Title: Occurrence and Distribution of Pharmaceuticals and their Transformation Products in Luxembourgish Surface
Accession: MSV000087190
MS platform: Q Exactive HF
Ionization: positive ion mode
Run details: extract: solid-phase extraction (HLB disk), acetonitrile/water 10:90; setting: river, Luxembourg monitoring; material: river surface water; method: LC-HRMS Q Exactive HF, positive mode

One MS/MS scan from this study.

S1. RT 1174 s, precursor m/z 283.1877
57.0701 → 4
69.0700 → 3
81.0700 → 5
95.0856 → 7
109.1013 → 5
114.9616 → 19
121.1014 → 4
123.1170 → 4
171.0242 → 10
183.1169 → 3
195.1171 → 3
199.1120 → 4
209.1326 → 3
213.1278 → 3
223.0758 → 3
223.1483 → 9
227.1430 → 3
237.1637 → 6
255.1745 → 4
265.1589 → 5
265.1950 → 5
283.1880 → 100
Fragments with one fitting formula: 81.0700 C6H9+, 69.0700 C5H9+, 57.0701 C4H9+. No confident formula. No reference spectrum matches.
